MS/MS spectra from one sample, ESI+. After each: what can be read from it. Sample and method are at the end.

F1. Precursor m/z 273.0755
56.9655 ... 31; 57.0128 ... 29; 69.0704 ... 40; 95.0496 ... 123 "C6H7O+"; 98.0968 ... 77; 107.0495 ... 312 "C7H7O+"; 121.0282 ... 40; 123.0443 ... 1000 "C7H7O2+"; 151.0387 ... 310 "C8H7O3+"; 153.0182 ... 144 "C7H5O4+"; 179.0339 ... 492 "C9H7O4+ loss of C6H6O"; 199.0751 ... 48 "C13H11O2+ loss of C2H2O3"; 227.0704 ... 151 "C14H11O3+ loss of CH2O2"; 245.0798 ... 39; 255.0654 ... 337 "C15H11O4+ loss of H2O"; 273.0755 ... 969 "C15H13O5+ (precursor)"
ID: [M+H]+ of C15H12O5; best candidate, uncertain: BIDD:ER0071, O=C1c2c(O)cc(O)cc2OCC1c1ccc(O)cc1. Observed at 4.0 min.
Structure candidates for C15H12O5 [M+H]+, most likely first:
- BIDD:ER0071, O=C1c2c(O)cc(O)cc2OCC1c1ccc(O)cc1 52%
- 6-Hydroxydihydrodaidzein, O=C1c2cc(O)c(O)cc2OCC1c1ccc(O)cc1 18%
- 8-Hydroxydihydrodaidzein, O=C1c2ccc(O)c(O)c2OCC1c1ccc(O)cc1 5%
- 7,8-dihydroxy-3-(4-hydroxyphenyl)-3,4-dihydrochromen-2-one, O=C1Oc2c(ccc(O)c2O)CC1c1ccc(O)cc1 4%
- other 21%

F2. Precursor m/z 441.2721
79.0514 ... 32; 81.0704 ... 37 "C6H9+"; 84.0816 ... 49 "C5H10N+"; 86.0969 ... 46 "C5H12N+"; 137.0600 ... 61 "C8H9O2+"; 147.1151 ... 49; 177.0547 ... 173 "C10H9O3+"; 272.1278 ... 232 "C16H18NO3+"; 441.2725 ... 1000 "C24H38N2NaO4+ (precursor)"
ID: Ion formula probably C24H38N2NaO4+. A better scan would help confirm this. Observed at 4.0 min.
Structure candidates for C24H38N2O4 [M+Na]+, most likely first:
- CCCCCCCCCC(=O)NCCCCNC(=O)C=Cc1ccc(O)c(OC)c1 (in silico) 12%
- other 88%

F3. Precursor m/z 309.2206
81.0705 ... 59 "C6H9+"; 95.0861 ... 52 "C7H11+"; 105.0704 ... 80 "C8H9+"; 107.0858 ... 51 "C8H11+"; 145.1014 ... 72 "C11H13+"; 159.1170 ... 82 "C12H15+"; 185.1326 ... 87 "C14H17+"; 187.1486 ... 61 "C14H19+"; 199.1475 ... 51; 211.1490 ... 64 "C16H19+ loss of C6H10O"; 235.1479 ... 94 "C18H19+ loss of C4H10O"; 251.1789 ... 227; 253.1943 ... 99; 263.0811 ... 131; 281.0923 ... 97; 281.2248 ... 183; 291.2109 ... 238 "C22H27+ loss of H2O"; 309.2213 ... 1000 "C22H29O+ (precursor)"
ID: Ion formula probably C22H29O+. Observed at 4.0 min.
Structure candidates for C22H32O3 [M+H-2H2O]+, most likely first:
- CC(C=O)C1CCC2C3=CC=C4CC(O)CC(O)C4(C)C3CCC21C 6%
- CC(C(=O)O)C1CCC2C3=CC=C4CC(O)CCC4(C)C3CCC21C (in silico) 5%
- CC(C(=O)O)C1CCC2C3CC(=O)C45CC4CCC5(C)C3CCC12C 3%
- other 86%

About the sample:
Organism: Rattus norvegicus
Mass spectrometer: Q Exactive
Sample metadata: time: time point 1; treatment: control diet; material: feces; latitude and longitude as deposited: 42.06 N, 87.67 W; method: C18 reverse phase, positive mode, Q Exactive; extract: methanol-water methanol-water (1:1); strain: Sprague Dawley
Title: ONR Primary - Stool and Plasma
Repository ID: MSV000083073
